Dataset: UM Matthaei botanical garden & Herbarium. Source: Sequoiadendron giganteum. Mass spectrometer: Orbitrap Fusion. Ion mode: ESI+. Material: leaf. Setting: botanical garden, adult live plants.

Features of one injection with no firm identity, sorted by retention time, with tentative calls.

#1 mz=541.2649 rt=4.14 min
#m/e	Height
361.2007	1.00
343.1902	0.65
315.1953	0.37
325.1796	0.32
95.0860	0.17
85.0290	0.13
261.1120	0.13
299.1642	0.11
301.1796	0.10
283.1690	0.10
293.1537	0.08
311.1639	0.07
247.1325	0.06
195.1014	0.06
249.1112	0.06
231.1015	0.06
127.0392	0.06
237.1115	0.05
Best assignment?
Likely formula C27H40O11 ([M+H]+, ion C27H41O11+). (p = 0.85).
Peak formulas, by exact mass: m/z 85.0290 C4H5O2+; m/z 95.0860 C7H11+; m/z 127.0392 C6H7O3+; m/z 195.1014 C11H15O3+; m/z 231.1015 C14H15O3+; m/z 237.1115 C13H17O4+; m/z 247.1325 C15H19O3+; m/z 261.1120 C15H17O4+; m/z 283.1690 C19H23O2+; m/z 293.1537 C20H21O2+; m/z 299.1642 C19H23O3+; m/z 301.1796 C19H25O3+; m/z 315.1953 C20H27O3+; m/z 343.1902 C21H27O4+; m/z 361.2007 C21H29O5+

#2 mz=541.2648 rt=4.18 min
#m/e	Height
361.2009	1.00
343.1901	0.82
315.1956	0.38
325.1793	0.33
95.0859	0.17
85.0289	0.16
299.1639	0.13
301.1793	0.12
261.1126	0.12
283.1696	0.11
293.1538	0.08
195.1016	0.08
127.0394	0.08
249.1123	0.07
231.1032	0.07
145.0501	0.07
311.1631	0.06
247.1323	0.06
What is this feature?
Likely formula C27H40O11 ([M+H]+, ion C27H41O11+). (p = 0.85).
Peak formulas, by exact mass: m/z 85.0289 C4H5O2+; m/z 95.0859 C7H11+; m/z 127.0394 C6H7O3+; m/z 145.0501 C6H9O4+; m/z 195.1016 C11H15O3+; m/z 247.1323 C15H19O3+; m/z 249.1123 C14H17O4+; m/z 261.1126 C15H17O4+; m/z 283.1696 C19H23O2+; m/z 293.1538 C20H21O2+; m/z 299.1639 C19H23O3+; m/z 301.1793 C19H25O3+; m/z 315.1956 C20H27O3+; m/z 343.1901 C21H27O4+; m/z 361.2009 C21H29O5+

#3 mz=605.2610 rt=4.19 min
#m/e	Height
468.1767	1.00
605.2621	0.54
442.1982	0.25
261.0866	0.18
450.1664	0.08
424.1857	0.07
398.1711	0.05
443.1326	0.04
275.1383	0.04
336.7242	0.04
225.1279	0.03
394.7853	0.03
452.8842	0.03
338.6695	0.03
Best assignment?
Best ion formula, uncertain: C32H37N4O8+. (p = 0.79).
Peak formulas, by exact mass: m/z 261.0866 C13H13N2O4+; m/z 275.1383 C15H19N2O3+; m/z 398.1711 C21H24N3O5+; m/z 424.1857 C23H26N3O5+; m/z 442.1982 C23H28N3O6+; m/z 450.1664 C24H24N3O6+; m/z 468.1767 C24H26N3O7+; m/z 605.2621 precursor
Ranked candidates for C32H36N4O8 [M+H]+: 0.34 CN(C)c1cc(NCCC(=O)c2ccccc2)c(O)c2c1CC1CC3C(N(C)C)C(=O)C(C(N)=O)=C(O)C3(O)C(=O)C1=C2O; 0.17 CN(C)c1cc(NCCC(=O)c2ccccc2)c(O)c2c1CC1CC3C(N(C)C)C(=O)C(C(N)=O)C(=O)C3(O)C(=O)C1C2=O; 0.49 something else

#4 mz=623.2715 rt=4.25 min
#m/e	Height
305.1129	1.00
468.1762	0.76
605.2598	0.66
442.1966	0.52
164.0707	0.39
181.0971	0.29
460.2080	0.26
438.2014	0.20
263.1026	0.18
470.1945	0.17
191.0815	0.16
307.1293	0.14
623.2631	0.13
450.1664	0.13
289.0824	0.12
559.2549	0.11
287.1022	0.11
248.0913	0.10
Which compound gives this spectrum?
Likely formula C32H38N4O9 ([M+H]+, ion C32H39N4O9+). (p = 0.75).
Peak formulas, by exact mass: m/z 164.0707 C9H10NO2+; m/z 181.0971 C9H13N2O2+; m/z 191.0815 C10H11N2O2+; m/z 248.0913 C13H14NO4+; m/z 263.1026 C13H15N2O4+; m/z 287.1022 C15H15N2O4+; m/z 289.0824 C14H13N2O5+; m/z 305.1129 C15H17N2O5+; m/z 307.1293 C15H19N2O5+; m/z 438.2014 C24H28N3O5+; m/z 442.1966 C23H28N3O6+; m/z 450.1664 C24H24N3O6+; m/z 460.2080 C23H30N3O7+; m/z 468.1762 C24H26N3O7+; m/z 559.2549 C31H35N4O6+; m/z 605.2598 C32H37N4O8+

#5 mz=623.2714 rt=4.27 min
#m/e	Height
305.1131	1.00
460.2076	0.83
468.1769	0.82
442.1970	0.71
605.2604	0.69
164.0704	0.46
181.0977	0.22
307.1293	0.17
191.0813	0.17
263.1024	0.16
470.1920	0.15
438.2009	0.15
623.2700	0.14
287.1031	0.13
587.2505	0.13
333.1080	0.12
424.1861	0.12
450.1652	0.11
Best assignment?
Likely formula C32H38N4O9 ([M+H]+, ion C32H39N4O9+). (p = 0.75).
Peak formulas, by exact mass: m/z 164.0704 C9H10NO2+; m/z 181.0977 C9H13N2O2+; m/z 191.0813 C10H11N2O2+; m/z 263.1024 C13H15N2O4+; m/z 287.1031 C15H15N2O4+; m/z 305.1131 C15H17N2O5+; m/z 307.1293 C15H19N2O5+; m/z 333.1080 C16H17N2O6+; m/z 424.1861 C23H26N3O5+; m/z 438.2009 C21H30N2O8+•; m/z 442.1970 C23H28N3O6+; m/z 450.1652 C24H24N3O6+; m/z 460.2076 C23H30N3O7+; m/z 468.1769 C24H26N3O7+; m/z 470.1920 C24H28N3O7+; m/z 587.2505 C32H35N4O7+; m/z 605.2604 C32H37N4O8+; m/z 623.2700 precursor

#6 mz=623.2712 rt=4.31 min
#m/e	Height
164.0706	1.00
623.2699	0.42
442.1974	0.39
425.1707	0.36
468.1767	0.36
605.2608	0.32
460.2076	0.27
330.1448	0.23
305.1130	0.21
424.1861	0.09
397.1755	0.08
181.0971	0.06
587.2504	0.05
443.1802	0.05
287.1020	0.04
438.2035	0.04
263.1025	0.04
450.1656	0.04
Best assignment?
Likely formula C32H38N4O9 ([M+H]+, ion C32H39N4O9+). (p = 0.74).
Peak formulas, by exact mass: m/z 164.0706 C9H10NO2+; m/z 181.0971 C9H13N2O2+; m/z 287.1020 C15H15N2O4+; m/z 305.1130 C15H17N2O5+; m/z 330.1448 C17H20N3O4+; m/z 397.1755 C22H25N2O5+; m/z 424.1861 C23H26N3O5+; m/z 425.1707 C23H25N2O6+; m/z 442.1974 C23H28N3O6+; m/z 443.1802 C23H27N2O7+; m/z 460.2076 C23H30N3O7+; m/z 468.1767 C24H26N3O7+; m/z 587.2504 C32H35N4O7+; m/z 605.2608 C32H37N4O8+; m/z 623.2699 precursor

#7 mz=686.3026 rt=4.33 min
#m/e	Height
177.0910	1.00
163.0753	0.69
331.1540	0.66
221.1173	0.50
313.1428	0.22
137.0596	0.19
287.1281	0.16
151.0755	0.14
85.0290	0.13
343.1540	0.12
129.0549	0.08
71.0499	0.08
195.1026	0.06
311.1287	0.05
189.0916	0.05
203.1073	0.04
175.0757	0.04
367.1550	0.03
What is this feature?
[M+NH4]+ of C32H44O15; a weak lead is COc1cc(C2Oc3c(OC)cc(CCCOC4OC(CO)C(O)C(O)C4O)cc3C2COC2OC(C)C(O)C(O)C2O)ccc1O or something close to it. Class: 2-arylbenzofuran flavonoids. (p = 0.53).
Peak formulas, by exact mass: m/z 71.0499 C4H7O+; m/z 85.0290 C4H5O2+; m/z 129.0549 C6H9O3+; m/z 137.0596 C8H9O2+; m/z 151.0755 C9H11O2+; m/z 163.0753 C10H11O2+; m/z 177.0910 C11H13O2+; m/z 189.0916 C12H13O2+; m/z 195.1026 C11H15O3+; m/z 203.1073 C13H15O2+; m/z 221.1173 C13H17O3+; m/z 287.1281 C17H19O4+; m/z 311.1287 C19H19O4+; m/z 313.1428 C19H21O4+; m/z 331.1540 C19H23O5+; m/z 343.1540 C20H23O5+
Ranked candidates for C32H44O15 [M+NH4]+: 0.18 COc1cc(C2Oc3c(OC)cc(CCCO)cc3C2COC2OC(COC3OC(C)C(O)C(O)C3O)C(O)C(O)C2O)ccc1O; 0.14 COc1cc(C2Oc3c(OC)cc(CCCOC4OC(CO)C(O)C(O)C4O)cc3C2COC2OC(C)C(O)C(O)C2O)ccc1O; 0.06 COc1cc(C2Oc3c(OC)cc(CCCO)cc3C2COC2OC(CO)C(O)C(O)C2O)ccc1OC1OC(C)C(O)C(O)C1O (in silico); 0.62 something else

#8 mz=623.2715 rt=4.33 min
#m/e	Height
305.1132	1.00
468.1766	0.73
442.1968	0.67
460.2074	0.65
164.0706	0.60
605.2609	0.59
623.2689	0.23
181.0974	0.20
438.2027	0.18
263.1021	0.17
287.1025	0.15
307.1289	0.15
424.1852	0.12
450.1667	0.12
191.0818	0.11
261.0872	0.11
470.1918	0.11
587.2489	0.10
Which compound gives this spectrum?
Likely formula C32H38N4O9 ([M+H]+, ion C32H39N4O9+). (p = 0.75).
Peak formulas, by exact mass: m/z 164.0706 C9H10NO2+; m/z 181.0974 C9H13N2O2+; m/z 191.0818 C10H11N2O2+; m/z 261.0872 C13H13N2O4+; m/z 263.1021 C13H15N2O4+; m/z 287.1025 C15H15N2O4+; m/z 305.1132 C15H17N2O5+; m/z 307.1289 C15H19N2O5+; m/z 424.1852 C20H28N2O8+•; m/z 438.2027 C24H28N3O5+; m/z 442.1968 C23H28N3O6+; m/z 450.1667 C24H24N3O6+; m/z 460.2074 C23H30N3O7+; m/z 468.1766 C24H26N3O7+; m/z 470.1918 C24H28N3O7+; m/z 587.2489 C32H35N4O7+; m/z 605.2609 C32H37N4O8+; m/z 623.2689 precursor
